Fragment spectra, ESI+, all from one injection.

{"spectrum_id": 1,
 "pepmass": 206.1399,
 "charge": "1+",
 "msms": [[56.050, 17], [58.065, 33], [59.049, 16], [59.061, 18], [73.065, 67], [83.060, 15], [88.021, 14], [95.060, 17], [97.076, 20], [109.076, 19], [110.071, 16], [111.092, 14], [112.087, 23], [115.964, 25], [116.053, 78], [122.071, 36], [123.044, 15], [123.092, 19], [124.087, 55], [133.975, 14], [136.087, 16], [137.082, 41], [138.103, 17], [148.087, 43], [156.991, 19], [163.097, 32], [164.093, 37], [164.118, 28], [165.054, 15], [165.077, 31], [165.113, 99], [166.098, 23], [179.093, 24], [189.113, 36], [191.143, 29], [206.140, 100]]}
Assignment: The ion is C10H16N5+. A better scan would help confirm this. (p = 0.96). Observed at 718 s.
Peak formulas, by exact mass: 56.050: C3H6N+ loss of C7H10N4; 58.065: C3H8N+ loss of C7H8N4; 59.061: C2H7N2+ loss of C8H9N3; 83.060: C4H7N2+ loss of C6H9N3; 95.060: C5H7N2+ loss of C5H9N3; 97.076: C5H9N2+ loss of C5H7N3; 109.076: C6H9N2+ loss of C4H7N3; 110.071: C5H8N3+ loss of C5H8N2; 111.092: C6H11N2+ loss of C4H5N3; 112.087: C5H10N3+ loss of C5H6N2; 122.071: C6H8N3+ loss of C4H8N2; 123.092: C7H11N2+ loss of C3H5N3; 124.087: C6H10N3+ loss of C4H6N2; 136.087: C7H10N3+ loss of C3H6N2; 137.082: C6H9N4+ loss of C4H7N; 138.103: C7H12N3+ loss of C3H4N2; 148.087: C8H10N3+ loss of C2H6N2; 163.097: C8H11N4+ loss of C2H5N; 164.093: C7H10N5+ loss of C3H6; 164.118: C9H14N3+ loss of CH2N2; 165.113: C8H13N4+ loss of C2H3N; 189.113: C10H13N4+ loss of NH3; 206.140: precursor

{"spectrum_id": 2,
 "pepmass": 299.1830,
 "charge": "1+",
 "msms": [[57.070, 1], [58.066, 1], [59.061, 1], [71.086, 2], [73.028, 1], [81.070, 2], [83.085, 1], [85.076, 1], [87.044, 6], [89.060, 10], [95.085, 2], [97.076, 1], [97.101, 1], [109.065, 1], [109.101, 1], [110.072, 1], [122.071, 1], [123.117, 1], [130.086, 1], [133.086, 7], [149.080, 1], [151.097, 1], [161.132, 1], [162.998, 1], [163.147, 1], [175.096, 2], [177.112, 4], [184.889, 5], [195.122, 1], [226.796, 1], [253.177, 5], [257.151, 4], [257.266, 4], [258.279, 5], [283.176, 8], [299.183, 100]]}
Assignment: Precursor loses CH2O2 to 253.177. Low-mass fragments fit 161.132 C12H17+, 133.086 C6H13O3+, 123.117 C9H15+, 122.071 C6H8N3+, 109.101 C8H13+, 97.101 C7H13+, 97.076 C5H9N2+, 95.085 C7H11+, 89.060 C4H9O2+, 87.044 C4H7O2+, 85.076 C4H9N2+, 83.085 C6H11+, 81.070 C6H9+, 73.028 C3H5O2+, 71.086 C5H11+, 59.061 C2H7N2+, 58.066 C3H8N+, 57.070 C4H9+. Observed at 719 s.

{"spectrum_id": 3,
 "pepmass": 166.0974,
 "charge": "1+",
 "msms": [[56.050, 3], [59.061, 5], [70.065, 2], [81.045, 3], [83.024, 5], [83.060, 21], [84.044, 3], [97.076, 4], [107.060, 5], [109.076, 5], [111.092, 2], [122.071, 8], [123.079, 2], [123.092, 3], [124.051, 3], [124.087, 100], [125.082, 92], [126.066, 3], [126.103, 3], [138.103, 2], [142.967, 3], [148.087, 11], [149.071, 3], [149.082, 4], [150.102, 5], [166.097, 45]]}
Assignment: C8H12N3O+; most likely C8H11N3O as [M+H]+. No structure assigned. (p = 0.88). Observed at 720 s.
Possible structures for C8H11N3O [M+H]+ (probability): N-(2,5-dimethylpyrimidin-4-yl)acetamide, CC(=O)Nc1nc(C)ncc1C (in silico): 9%; CC(=O)Nc1cnc(C)nc1C (in silico): 4%; CC(=O)Nc1nc(C)cnc1C (in silico): 4%; something else: 83%
Peak formulas, by exact mass: 59.061: C2H7N2+ loss of C6H5NO; 83.024: C3H3N2O+ loss of C5H9N; 83.060: C4H7N2+ loss of C4H5NO; 107.060: C6H7N2+ loss of C2H5NO; 109.076: C6H9N2+ loss of C2H3NO; 122.071: C6H8N3+ loss of C2H4O; 124.087: C6H10N3+ loss of C2H2O; 148.087: C8H10N3+ loss of H2O; 166.097: precursor

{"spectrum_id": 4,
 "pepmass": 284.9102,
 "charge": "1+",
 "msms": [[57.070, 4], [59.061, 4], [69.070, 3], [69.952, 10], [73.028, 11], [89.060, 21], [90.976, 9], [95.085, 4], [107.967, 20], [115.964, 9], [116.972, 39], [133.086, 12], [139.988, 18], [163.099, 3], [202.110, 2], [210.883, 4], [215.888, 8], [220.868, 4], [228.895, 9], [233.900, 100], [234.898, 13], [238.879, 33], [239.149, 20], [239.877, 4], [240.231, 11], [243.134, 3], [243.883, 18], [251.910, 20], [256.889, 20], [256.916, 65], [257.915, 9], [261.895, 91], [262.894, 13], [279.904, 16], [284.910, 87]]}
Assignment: Likely inorganic or metal-containing ion. (p = 0.80). Observed at 720 s.

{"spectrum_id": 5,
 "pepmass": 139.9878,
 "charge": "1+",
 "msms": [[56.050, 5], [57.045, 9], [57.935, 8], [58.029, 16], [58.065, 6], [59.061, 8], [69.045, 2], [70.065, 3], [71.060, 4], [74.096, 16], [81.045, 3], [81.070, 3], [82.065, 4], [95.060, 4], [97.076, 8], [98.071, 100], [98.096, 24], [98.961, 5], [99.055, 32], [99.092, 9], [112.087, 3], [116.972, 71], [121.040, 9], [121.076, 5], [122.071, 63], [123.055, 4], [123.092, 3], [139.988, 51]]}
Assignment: Likely inorganic or metal-containing ion. A better scan would help confirm this. (p = 0.78). Observed at 722 s.

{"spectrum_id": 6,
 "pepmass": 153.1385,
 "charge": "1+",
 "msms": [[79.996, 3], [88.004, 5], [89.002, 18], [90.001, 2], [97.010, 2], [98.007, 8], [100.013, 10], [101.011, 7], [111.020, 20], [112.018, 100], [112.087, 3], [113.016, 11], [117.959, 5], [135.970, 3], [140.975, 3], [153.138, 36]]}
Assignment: The ion is C9H17N2+. A better scan would help confirm this. Some main peaks are unassigned, so the spectrum may be mixed. Observed at 723 s.

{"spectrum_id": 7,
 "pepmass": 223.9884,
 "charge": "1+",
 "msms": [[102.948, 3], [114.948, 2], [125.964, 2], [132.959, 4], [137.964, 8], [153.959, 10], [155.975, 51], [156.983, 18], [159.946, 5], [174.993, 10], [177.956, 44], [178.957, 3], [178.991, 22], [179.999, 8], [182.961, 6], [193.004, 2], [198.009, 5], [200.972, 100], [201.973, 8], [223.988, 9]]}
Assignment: Likely inorganic or metal-containing ion. (p = 0.80). Observed at 723 s.

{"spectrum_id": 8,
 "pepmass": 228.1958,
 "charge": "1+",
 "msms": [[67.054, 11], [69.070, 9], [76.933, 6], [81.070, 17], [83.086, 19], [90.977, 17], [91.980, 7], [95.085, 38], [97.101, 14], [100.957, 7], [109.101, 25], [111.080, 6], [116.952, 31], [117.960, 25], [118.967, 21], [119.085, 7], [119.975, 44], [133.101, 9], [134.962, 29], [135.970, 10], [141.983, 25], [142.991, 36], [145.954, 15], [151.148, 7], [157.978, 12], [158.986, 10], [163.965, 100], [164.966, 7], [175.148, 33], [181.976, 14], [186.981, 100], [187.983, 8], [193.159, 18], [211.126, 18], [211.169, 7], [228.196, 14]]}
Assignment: Best ion formula, uncertain: C13H26NO2+. The call may need more than this one scan. Some main peaks are unassigned, so the spectrum may be mixed. Observed at 723 s.

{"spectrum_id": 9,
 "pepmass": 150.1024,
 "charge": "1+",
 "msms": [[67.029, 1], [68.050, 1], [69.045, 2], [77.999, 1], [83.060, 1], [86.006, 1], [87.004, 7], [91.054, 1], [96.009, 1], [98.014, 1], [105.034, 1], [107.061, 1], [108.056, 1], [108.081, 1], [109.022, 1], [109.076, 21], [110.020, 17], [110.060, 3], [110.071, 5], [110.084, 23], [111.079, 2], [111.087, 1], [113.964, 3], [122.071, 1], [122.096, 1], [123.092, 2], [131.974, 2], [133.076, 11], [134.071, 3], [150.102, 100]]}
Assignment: Best ion formula, uncertain: C8H12N3+. (p = 0.78). Observed at 724 s.
Peak formulas, by exact mass: 68.050: C4H6N+ loss of C4H6N2; 69.045: C3H5N2+ loss of C5H7N; 83.060: C4H7N2+ loss of C4H5N; 108.081: C7H10N+ loss of CH2N2; 109.076: C6H9N2+ loss of C2H3N; 110.071: C5H8N3+ loss of C3H4; 123.092: C7H11N2+ loss of HCN; 133.076: C8H9N2+ loss of NH3; 134.071: C7H8N3+ loss of CH4; 150.102: precursor

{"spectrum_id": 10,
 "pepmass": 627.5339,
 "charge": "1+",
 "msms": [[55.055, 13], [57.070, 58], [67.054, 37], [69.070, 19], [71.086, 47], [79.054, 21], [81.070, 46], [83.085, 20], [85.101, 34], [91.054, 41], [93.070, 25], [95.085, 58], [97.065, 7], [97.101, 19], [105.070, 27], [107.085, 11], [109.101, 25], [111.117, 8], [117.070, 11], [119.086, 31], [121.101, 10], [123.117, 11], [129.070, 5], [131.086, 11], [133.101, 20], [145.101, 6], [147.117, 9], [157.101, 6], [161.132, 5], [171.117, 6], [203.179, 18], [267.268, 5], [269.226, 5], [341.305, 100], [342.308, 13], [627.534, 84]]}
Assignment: Best ion formula, uncertain: C41H71O4+. (p = 0.51). Observed at 724 s.
Peak formulas, by exact mass: 55.055: C4H7+; 57.070: C4H9+; 67.054: C5H7+; 69.070: C5H9+; 71.086: C5H11+; 79.054: C6H7+; 81.070: C6H9+; 83.085: C6H11+; 85.101: C6H13+; 91.054: C7H7+; 93.070: C7H9+; 95.085: C7H11+; 97.065: C6H9O+; 97.101: C7H13+; 105.070: C8H9+; 107.085: C8H11+; 109.101: C8H13+; 111.117: C8H15+; 117.070: C9H9+; 119.086: C9H11+; 123.117: C9H15+; 129.070: C10H9+; 131.086: C10H11+; 133.101: C10H13+; 145.101: C11H13+; 147.117: C11H15+; 157.101: C12H13+; 161.132: C12H17+; 171.117: C13H15+; 203.179: C15H23+; 267.268: C18H35O+; 269.226: C20H29+; 341.305: C21H41O3+; 627.534: precursor

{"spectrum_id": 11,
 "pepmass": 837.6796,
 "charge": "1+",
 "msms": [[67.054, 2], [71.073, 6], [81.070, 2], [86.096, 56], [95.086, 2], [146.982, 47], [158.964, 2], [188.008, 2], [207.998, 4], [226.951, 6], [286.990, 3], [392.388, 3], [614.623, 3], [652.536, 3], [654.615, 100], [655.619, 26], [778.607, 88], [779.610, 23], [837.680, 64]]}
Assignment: Likely the lipid SM 42:1;O2 (C47H95N2O6P, [M+Na]+). A better scan would help confirm this. (p = 0.73). Observed at 725 s.
Peak formulas, by exact mass: 86.096: C5H12N+; 146.982: C2H5NaO4P+; 207.998: C3H8NNaO6P+; 778.607: C44H86NNaO6P+ loss of C3H9N; 837.680: precursor

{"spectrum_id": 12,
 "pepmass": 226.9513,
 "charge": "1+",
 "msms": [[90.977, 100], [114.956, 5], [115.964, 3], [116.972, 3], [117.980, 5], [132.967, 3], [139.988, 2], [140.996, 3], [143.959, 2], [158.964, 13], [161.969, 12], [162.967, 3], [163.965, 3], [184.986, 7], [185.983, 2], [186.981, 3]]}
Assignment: Likely inorganic or metal-containing ion. (p = 0.80). Observed at 725 s.

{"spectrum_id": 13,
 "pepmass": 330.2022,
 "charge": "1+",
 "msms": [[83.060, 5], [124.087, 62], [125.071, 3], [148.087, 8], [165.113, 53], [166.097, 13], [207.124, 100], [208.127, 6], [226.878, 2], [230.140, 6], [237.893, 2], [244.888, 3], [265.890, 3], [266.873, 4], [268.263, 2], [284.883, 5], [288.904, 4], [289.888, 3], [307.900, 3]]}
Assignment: Low-mass fragments fit 166.097 C8H12N3O+, 165.113 C8H13N4+, 124.087 C6H10N3+, 83.060 C4H7N2+. Observed at 726 s.

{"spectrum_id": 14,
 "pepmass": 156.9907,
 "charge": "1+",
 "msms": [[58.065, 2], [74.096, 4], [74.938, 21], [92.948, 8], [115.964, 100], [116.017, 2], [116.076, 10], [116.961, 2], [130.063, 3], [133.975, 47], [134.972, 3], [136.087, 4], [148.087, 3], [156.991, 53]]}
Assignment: Probably not a sample metabolite as such: nickel adduct ion, NiC4H7N2O+. (p = 0.62). Observed at 726 s.

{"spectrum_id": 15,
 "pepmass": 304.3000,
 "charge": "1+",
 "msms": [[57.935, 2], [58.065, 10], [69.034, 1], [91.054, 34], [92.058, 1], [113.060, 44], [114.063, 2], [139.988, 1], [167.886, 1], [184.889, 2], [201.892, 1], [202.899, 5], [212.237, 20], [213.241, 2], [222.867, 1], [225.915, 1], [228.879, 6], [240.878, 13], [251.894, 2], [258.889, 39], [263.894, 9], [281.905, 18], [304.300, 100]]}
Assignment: The ion is C21H38N+. Observed at 726 s.

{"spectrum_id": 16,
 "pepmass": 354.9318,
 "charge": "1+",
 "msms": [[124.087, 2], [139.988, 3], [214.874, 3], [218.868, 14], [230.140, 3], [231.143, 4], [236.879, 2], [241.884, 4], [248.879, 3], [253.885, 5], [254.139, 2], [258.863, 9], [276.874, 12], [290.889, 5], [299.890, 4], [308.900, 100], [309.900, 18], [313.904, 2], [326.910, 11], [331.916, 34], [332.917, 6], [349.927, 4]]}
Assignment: Likely inorganic or metal-containing ion. (p = 0.80). Observed at 727 s.

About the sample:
Source given for the study: built environment
Instrument: Q Exactive
Extract: 50% ethanol
Surface location: couch
Material: cloth surface swab
Method: C18 positive ESI Q Exactive Plus
Setting: office building
Dataset: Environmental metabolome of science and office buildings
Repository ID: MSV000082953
